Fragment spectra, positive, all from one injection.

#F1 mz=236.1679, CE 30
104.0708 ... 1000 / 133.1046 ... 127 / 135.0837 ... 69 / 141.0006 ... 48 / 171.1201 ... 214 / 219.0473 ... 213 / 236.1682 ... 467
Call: Tentative formulas, best first: C11H26NO2S+ 0.76. If C11H26NO2S+: fragments: 171.1201 C10H19S+, 135.0837 C6H15OS+, 133.1046 C7H17S+, 104.0708 C4H10NO2+. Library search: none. RT = 3.8 min

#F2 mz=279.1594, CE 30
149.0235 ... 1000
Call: Tentatively Dibutyl phthalate, CCCCOC(=O)c1ccccc1C(=O)OCCCC or a related isomer (C16H22O4, [M+H]+). Estimated probability 0.61. RT = 3.8 min.
Peaks: 149.0235 C8H5O3+
Possible structures for C16H22O4 [M+H]+ (probability): 48% Dibutyl phthalate, CCCCOC(=O)c1ccccc1C(=O)OCCCC; 7% Diisobutyl phthalate, CC(C)COC(=O)c1ccccc1C(=O)OCC(C)C; 6% Octyl hydrogen phthalate, CCCCCCCCOC(=O)c1ccccc1C(=O)O; 3% Butyl isobutyl phthalate, CCCCOC(=O)c1ccccc1C(=O)OCC(C)C; 36% something else

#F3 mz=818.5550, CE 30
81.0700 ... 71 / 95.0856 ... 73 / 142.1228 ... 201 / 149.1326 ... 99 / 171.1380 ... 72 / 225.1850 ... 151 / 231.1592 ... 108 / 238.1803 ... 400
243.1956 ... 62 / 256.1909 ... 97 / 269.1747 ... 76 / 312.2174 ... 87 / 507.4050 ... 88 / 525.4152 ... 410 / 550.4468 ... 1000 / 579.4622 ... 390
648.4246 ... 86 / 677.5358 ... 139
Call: Precursor loses C2H8NO4P to 677.5358. Low-mass fragments fit 171.1380 C10H19O2+, 149.1326 C11H17+, 142.1228 C8H16NO+, 95.0856 C7H11+, 81.0700 C6H9+. No formula scored well. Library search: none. RT = 3.9 min

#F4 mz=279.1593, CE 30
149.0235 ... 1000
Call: Tentatively Dibutyl phthalate, CCCCOC(=O)c1ccccc1C(=O)OCCCC or a related isomer (C16H22O4, [M+H]+). Likely class: Benzene and substituted derivatives. Estimated probability 0.61. RT = 3.9 min.
Peaks: 149.0235 C8H5O3+
Possible structures for C16H22O4 [M+H]+ (probability): 47% Dibutyl phthalate, CCCCOC(=O)c1ccccc1C(=O)OCCCC; 7% Diisobutyl phthalate, CC(C)COC(=O)c1ccccc1C(=O)OCC(C)C; 6% Octyl hydrogen phthalate, CCCCCCCCOC(=O)c1ccccc1C(=O)O; 3% Butyl isobutyl phthalate, CCCCOC(=O)c1ccccc1C(=O)OCC(C)C; 37% something else

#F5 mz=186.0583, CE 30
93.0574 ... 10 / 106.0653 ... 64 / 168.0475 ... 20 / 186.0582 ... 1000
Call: Tentative composition C8H12NO2S+. This spectrum alone may not be enough to confirm it. Estimated probability 0.72. RT = 3.8 min.
Peaks: 186.0582 precursor; 168.0475 C8H10NOS+ (loss of H2O); 106.0653 C7H8N+ (loss of CH4O2S); 93.0574 C6H7N+•

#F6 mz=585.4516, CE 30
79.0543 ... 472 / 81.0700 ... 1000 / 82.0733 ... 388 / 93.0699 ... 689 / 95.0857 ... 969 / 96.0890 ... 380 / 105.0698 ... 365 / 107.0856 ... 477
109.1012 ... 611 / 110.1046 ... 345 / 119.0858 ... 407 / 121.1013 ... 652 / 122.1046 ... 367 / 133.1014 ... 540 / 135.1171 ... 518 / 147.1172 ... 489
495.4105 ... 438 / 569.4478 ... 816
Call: Tentative composition C37H61O5+. RT = 3.9 min.
Peaks: 147.1172 C11H15+; 135.1171 C10H15+; 133.1014 C10H13+; 119.0858 C9H11+; 109.1012 C8H13+; 107.0856 C8H11+; 105.0698 C8H9+; 95.0857 C7H11+; 93.0699 C7H9+; 81.0700 C6H9+; 79.0543 C6H7+

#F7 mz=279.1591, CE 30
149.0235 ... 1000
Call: Tentatively Dibutyl phthalate, CCCCOC(=O)c1ccccc1C(=O)OCCCC or a related isomer (C16H22O4, [M+H]+). Likely class: Benzene and substituted derivatives. Estimated probability 0.69. RT = 3.9 min.
Peaks: 149.0235 C8H5O3+
Possible structures for C16H22O4 [M+H]+ (probability): 48% Dibutyl phthalate, CCCCOC(=O)c1ccccc1C(=O)OCCCC; 7% Diisobutyl phthalate, CC(C)COC(=O)c1ccccc1C(=O)OCC(C)C; 5% Octyl hydrogen phthalate, CCCCCCCCOC(=O)c1ccccc1C(=O)O; 40% something else

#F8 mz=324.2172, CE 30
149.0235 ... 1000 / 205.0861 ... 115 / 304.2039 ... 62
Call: C18H30NO4+; most likely C18H26O4 as [M+NH4]+. No structure assigned. Likely class: Benzene and substituted derivatives. Estimated probability 0.83. RT = 3.8 min.
Peaks: 149.0235 C8H5O3+
Possible structures for C18H26O4 [M+NH4]+ (probability): 12% 1-O-butyl 2-O-hexyl benzene-1,2-dicarboxylate, CCCCCCOC(=O)c1ccccc1C(=O)OCCCC; 88% something else

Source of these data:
Source: Arabidopsis thaliana
Instrument: Thermo Q Exactive HF hybrid Orbitrap
Material: plant tissue
Method: lipidomics, CSH C18, positive mode
Dataset: Arabidopsis Nit1 knockout metabolomics
